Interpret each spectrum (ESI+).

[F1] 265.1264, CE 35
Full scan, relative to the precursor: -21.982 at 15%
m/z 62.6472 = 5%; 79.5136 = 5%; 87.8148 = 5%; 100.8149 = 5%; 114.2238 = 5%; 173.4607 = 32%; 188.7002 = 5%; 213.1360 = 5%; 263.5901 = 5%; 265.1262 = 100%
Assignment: Tentative composition C10H18N4NaO3+. This scan alone may not settle the call. Elutes at 576 s.

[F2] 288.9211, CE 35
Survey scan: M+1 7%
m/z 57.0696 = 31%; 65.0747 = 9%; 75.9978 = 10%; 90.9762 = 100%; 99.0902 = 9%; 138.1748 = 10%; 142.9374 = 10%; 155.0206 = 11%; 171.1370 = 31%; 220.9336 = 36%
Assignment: No annotation. Elutes at 582 s.

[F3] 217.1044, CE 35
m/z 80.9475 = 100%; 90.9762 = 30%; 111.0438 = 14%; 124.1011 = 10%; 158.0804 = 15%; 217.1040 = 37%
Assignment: Reads as inorganic or metal-containing ion. This scan alone may not settle the call. Estimated probability 0.78. The spectrum may be mixed. Elutes at 574 s.

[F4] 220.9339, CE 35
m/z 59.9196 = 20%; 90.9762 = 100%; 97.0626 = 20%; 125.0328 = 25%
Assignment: Reads as inorganic or metal-containing ion. Estimated probability 0.65. Elutes at 579 s.

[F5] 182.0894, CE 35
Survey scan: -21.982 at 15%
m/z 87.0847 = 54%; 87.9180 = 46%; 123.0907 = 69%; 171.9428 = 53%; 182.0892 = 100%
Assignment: Tentative composition C6H13N3NaO2+. Another ion of the same compound would help confirm this. Elutes at 582 s.

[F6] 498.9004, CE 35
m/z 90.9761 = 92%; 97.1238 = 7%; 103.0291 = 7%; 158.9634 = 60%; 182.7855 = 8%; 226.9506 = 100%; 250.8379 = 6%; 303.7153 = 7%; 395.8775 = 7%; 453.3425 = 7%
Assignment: Reads as salt cluster ion (C7H3O10F6Na6+). Estimated probability 0.96. Elutes at 572 s.

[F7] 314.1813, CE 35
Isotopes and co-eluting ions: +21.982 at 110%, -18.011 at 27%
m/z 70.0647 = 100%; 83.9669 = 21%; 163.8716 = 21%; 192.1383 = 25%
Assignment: Ion C13H24N5O4+, likely [M+H]+ of C13H23N5O4; structure open. Likely class: Polypeptides. This scan alone may not settle the call. Estimated probability 0.93. Elutes at 574 s.
Candidates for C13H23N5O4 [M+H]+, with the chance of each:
  CC(N)C(=O)NCC(=O)N1CCCC1C(=O)NC(C)C(N)=O (in silico), p=0.07
  CC(NC(=O)C1CCCN1C(=O)C(C)NC(=O)CN)C(N)=O (in silico), p=0.06
  other, p=0.87
Fragment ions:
  70.0647 = C4H8N+

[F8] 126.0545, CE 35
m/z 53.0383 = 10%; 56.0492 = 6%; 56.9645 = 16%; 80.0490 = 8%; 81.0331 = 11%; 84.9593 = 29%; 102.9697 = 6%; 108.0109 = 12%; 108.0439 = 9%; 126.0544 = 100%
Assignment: Ion C6H8NO2+, likely [M+H]+ of C6H7NO2; structure open. Estimated probability 0.78. The spectrum may be mixed. Elutes at 568 s.
Candidates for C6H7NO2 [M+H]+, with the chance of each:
  2-methyl-4H-1,4-oxazepin-5-one, CC1=CNC(=O)C=CO1, p=0.05
  5-hydroxy-2-methyl-3H-pyridin-4-one, CC1=NC=C(O)C(=O)C1, p=0.04
  4-hydroxy-2-methyl-3H-pyridin-6-one, CC1=NC(=O)C=C(O)C1, p=0.03
  other, p=0.88
Fragment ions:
  126.0544 = C6H8NO2+ precursor
  108.0439 = C6H6NO+ loss of H2O
  81.0331 = C5H5O+ loss of CH3NO
  80.0490 = C5H6N+ loss of CH2O2
  56.0492 = C3H6N+ loss of C3H2O2
  53.0383 = C4H5+ loss of C2H3NO2

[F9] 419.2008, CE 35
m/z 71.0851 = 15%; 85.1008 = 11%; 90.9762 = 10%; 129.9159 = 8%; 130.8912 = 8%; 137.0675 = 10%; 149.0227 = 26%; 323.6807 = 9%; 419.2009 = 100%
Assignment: Ion C17H28N6NaO5+, likely [M+Na]+ of C17H28N6O5; structure open. Another ion of the same compound would help confirm this. Estimated probability 0.75. The spectrum may be mixed. Elutes at 581 s.
Fragment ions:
  419.2009 = C17H28N6NaO5+ precursor
  149.0227 = C8H5O3+
  137.0675 = C5H10N2NaO+
  85.1008 = C6H13+
  71.0851 = C5H11+

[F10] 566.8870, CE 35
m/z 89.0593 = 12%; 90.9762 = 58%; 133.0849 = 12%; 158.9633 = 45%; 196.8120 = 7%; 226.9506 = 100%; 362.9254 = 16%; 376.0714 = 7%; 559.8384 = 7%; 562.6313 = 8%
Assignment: Reads as inorganic or metal-containing ion. Estimated probability 0.80. Elutes at 572 s.

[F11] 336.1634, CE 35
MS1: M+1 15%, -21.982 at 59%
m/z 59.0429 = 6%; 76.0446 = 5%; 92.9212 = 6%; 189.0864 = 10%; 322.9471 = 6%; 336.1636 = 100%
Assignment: Tentative composition C13H23N5NaO4+. Another ion of the same compound would help confirm this. Elutes at 572 s.

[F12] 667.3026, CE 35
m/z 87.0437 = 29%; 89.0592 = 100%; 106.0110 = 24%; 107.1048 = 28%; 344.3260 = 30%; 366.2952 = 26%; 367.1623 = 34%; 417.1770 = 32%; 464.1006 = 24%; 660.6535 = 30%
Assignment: No confident match or formula. The spectrum may be mixed. Elutes at 574 s.

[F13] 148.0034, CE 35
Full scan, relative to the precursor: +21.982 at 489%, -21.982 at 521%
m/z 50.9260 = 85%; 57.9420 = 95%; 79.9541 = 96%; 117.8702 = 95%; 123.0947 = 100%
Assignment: Tentative composition C2H7NNaO3S+. Much of the strong signal is not assigned to this ion. Elutes at 568 s.

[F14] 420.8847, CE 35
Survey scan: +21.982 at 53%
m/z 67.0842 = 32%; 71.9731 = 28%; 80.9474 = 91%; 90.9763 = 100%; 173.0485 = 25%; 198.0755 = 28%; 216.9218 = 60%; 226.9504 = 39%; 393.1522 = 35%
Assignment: Reads as inorganic or metal-containing ion. Estimated probability 0.80. Elutes at 577 s.

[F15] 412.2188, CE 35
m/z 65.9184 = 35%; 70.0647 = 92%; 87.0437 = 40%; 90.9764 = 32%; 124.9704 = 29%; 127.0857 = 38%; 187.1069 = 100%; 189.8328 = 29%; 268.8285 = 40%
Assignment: Ion C18H30N5O6+, likely [M+H]+ of C18H29N5O6; structure open. Likely class: Polypeptides. This scan alone may not settle the call. Estimated probability 0.78. Elutes at 578 s.
Candidates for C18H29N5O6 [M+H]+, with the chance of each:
  CC(NC(=O)C1CCCN1C(=O)CNC(=O)C(C)NC(=O)C1CCCN1)C(=O)O (in silico), p=0.10
  other, p=0.90
Fragment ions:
  187.1069 = C8H15N2O3+
  127.0857 = C6H11N2O+
  87.0437 = C4H7O2+
  70.0647 = C4H8N+

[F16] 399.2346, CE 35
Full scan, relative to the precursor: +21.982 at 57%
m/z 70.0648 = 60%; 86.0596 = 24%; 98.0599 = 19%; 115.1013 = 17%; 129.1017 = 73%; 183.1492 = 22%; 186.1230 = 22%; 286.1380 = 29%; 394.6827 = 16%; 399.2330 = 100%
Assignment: Unassigned. Elutes at 580 s.

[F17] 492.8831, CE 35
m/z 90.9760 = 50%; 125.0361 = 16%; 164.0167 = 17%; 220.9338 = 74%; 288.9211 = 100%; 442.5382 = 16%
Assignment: Reads as inorganic or metal-containing ion. Estimated probability 0.80. Elutes at 574 s.

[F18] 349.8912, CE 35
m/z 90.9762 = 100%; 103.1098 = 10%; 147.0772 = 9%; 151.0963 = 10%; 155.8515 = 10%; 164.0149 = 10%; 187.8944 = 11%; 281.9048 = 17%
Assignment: Reads as inorganic or metal-containing ion. This scan alone may not settle the call. Estimated probability 0.78. Elutes at 570 s.

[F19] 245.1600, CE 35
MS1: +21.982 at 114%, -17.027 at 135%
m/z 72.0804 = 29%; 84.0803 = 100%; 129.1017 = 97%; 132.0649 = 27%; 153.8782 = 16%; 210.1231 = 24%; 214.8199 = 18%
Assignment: Tentative composition C10H21N4O3+. Likely class: Carboxylic acids and derivatives. Estimated probability 0.83. Elutes at 567 s.
Candidates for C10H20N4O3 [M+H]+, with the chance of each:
  NCCCCC(N)C(=O)NC(C=O)CC(N)=O (in silico), p=0.07
  2,6-diamino-N-[2-oxo-2-(2-oxoethylamino)ethyl]hexanamide, NCCCCC(N)C(=O)NCC(=O)NCC=O, p=0.06
  other, p=0.87
Fragment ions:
  210.1231 = C10H16N3O2+ loss of H2O + NH3
  132.0649 = C5H10NO3+ loss of C5H11N3
  129.1017 = C6H13N2O+ loss of C4H8N2O2
  84.0803 = C5H10N+ loss of C5H11N3O3
  72.0804 = C4H10N+ loss of C6H11N3O3

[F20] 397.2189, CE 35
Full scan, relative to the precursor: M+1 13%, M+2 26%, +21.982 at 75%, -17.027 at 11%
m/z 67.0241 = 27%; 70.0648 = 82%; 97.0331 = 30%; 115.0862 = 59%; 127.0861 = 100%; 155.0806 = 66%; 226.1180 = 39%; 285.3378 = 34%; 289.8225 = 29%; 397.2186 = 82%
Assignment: Ion C17H29N6O5+, likely [M+H]+ of C17H28N6O5; structure open. This scan alone may not settle the call. Estimated probability 0.75. Elutes at 579 s.
Candidates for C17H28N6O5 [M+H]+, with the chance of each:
  NCC(=O)N1CCCC1C(=O)NC(CCC(N)=O)C(=O)N1CCCC1C(N)=O (in silico), p=0.12
  CC(NC(=O)C1CCCN1C(=O)CN)C(=O)NCC(=O)N1CCCC1C(N)=O, p=0.07
  other, p=0.81
Fragment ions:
  397.2186 = C17H29N6O5+ precursor
  226.1180 = C10H16N3O3+ loss of C7H13N3O2
  155.0806 = C7H11N2O2+
  127.0861 = C6H11N2O+
  115.0862 = C5H11N2O+
  70.0648 = C4H8N+

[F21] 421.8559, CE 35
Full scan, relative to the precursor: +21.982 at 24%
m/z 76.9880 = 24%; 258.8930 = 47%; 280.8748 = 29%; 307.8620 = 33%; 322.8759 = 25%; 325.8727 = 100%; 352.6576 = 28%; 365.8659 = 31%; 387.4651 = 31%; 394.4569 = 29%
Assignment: Reads as inorganic or metal-containing ion. Estimated probability 0.65. Elutes at 578 s.

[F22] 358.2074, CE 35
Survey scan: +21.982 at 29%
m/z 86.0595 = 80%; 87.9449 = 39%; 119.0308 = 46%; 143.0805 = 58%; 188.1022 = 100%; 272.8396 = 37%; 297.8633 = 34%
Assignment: Tentative composition C15H28N5O5+. Estimated probability 0.74. Elutes at 573 s.
Fragment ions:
  188.1022 = C7H14N3O3+ loss of C8H14N2O2
  143.0805 = C6H11N2O2+
  86.0595 = C4H8NO+

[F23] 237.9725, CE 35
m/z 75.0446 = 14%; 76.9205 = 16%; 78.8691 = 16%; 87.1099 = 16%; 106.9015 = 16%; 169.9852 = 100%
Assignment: Reads as inorganic or metal-containing ion. Estimated probability 0.65. Elutes at 569 s.

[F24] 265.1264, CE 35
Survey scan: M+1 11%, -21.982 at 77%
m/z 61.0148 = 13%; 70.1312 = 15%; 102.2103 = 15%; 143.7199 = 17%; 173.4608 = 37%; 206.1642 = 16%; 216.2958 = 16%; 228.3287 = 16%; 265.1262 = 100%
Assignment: Tentative composition C10H18N4NaO3+. Another ion of the same compound would help confirm this. Much of the strong signal is not assigned to this ion. Elutes at 566 s.

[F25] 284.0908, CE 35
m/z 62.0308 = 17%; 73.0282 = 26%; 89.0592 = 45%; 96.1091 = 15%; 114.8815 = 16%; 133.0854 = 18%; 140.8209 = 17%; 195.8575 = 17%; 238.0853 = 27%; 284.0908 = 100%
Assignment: Tentative composition C16H14NO4+. The spectrum may be mixed. Elutes at 581 s.

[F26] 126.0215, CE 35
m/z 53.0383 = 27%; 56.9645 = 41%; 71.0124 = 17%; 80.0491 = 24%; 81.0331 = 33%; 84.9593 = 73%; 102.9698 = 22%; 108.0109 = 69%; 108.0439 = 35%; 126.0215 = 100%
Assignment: Ion formula C2H8NO3S+; adduct and structure open. The spectrum may be mixed. Elutes at 566 s.

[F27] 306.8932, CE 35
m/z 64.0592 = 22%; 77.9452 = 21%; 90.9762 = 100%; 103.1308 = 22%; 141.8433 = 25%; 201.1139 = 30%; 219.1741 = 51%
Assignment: Reads as inorganic or metal-containing ion. This scan alone may not settle the call. Estimated probability 0.76. Elutes at 569 s.

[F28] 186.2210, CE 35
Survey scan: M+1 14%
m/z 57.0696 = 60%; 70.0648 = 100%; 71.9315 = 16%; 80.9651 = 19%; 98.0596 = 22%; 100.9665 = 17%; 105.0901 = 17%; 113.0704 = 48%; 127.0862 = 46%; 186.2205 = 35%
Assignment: Ion formula C12H28N+; adduct and structure open. Elutes at 577 s.

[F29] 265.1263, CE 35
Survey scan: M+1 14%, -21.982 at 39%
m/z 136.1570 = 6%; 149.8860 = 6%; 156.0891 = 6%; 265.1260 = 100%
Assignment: Tentative composition C10H18N4NaO3+. This scan alone may not settle the call. Elutes at 579 s.

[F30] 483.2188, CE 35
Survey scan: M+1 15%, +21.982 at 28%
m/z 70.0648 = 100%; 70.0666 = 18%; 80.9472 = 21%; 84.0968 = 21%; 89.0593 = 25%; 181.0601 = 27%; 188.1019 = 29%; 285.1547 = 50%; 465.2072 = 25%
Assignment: Tentative composition C20H31N6O8+. Another ion of the same compound would help confirm this. Estimated probability 0.65. Elutes at 570 s.
Fragment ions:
  465.2072 = C20H29N6O7+ loss of H2O
  285.1547 = C12H21N4O4+ loss of C8H10N2O4
  188.1019 = C7H14N3O3+
  181.0601 = C8H9N2O3+
  89.0593 = C4H9O2+
  70.0648 = C4H8N+

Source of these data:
Sample origin: Homo sapiens
Instrument: Obitrap ID-X Tribrid
Run details: clinical group: deceased body donor; decomposition stage: Fresh; material: tibial bone; method: HILIC, positive ESI, metabolomics; time: 2-10 days (fresh, pre-placement)
Dataset: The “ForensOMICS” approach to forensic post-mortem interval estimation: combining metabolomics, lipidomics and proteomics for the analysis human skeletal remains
